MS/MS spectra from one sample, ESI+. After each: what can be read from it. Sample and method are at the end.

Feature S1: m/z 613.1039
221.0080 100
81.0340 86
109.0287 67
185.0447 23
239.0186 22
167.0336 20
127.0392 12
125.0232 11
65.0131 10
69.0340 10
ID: Low-mass fragments fit 127.0392 C6H7O3+, 125.0232 C6H5O3+, 109.0287 C6H5O2+, 81.0340 C5H5O+, 69.0340 C4H5O+. No confident formula. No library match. tR 1.1 min.

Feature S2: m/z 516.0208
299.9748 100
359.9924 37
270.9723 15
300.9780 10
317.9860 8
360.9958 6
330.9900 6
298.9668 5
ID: Likely inorganic or metal-containing ion. tR 0.9 min.

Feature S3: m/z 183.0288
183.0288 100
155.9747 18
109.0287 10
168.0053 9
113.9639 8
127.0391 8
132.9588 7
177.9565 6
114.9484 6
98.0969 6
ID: Likely inorganic or metal-containing ion. tR 1.0 min.

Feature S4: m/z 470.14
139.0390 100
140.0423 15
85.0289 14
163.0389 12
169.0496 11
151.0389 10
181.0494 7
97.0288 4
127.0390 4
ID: Low-mass fragments fit 139.0390 C7H7O3+, 85.0289 C4H5O2+. No confident formula. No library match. tR 1.1 min.

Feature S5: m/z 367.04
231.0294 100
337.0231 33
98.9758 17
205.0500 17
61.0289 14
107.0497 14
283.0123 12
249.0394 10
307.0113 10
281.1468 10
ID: Low-mass fragments fit 107.0497 C7H7O+, 61.0289 C2H5O2+. No confident formula. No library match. tR 1.2 min.

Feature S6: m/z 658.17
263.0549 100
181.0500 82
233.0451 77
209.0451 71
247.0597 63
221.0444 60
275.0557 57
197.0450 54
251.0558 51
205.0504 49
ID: No confident formula. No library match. tR 1.2 min.

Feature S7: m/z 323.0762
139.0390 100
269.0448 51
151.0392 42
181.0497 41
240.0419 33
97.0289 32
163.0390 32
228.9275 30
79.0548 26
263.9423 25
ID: Low-mass fragments fit 139.0390 C7H7O3+, 97.0289 C5H5O2+, 79.0548 C6H7+. No confident formula. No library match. tR 0.9 min.

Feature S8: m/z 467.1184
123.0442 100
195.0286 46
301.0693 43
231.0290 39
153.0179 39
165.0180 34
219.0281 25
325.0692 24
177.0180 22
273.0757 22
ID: Low-mass fragments fit 123.0442 C7H7O2+. No confident formula. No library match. tR 1.0 min.

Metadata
Species: Euphorbiaceae
Mass spectrometer: Q-Exactive Plus
Preparation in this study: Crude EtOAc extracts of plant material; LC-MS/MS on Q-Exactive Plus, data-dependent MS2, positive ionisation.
Material: plant crude extract
Method: Q-Exactive Plus, ddMS2, positive mode
Extract: ethyl acetate
Setting: New Caledonia
Title: New Caledonian Euphorbiaceae part2
MassIVE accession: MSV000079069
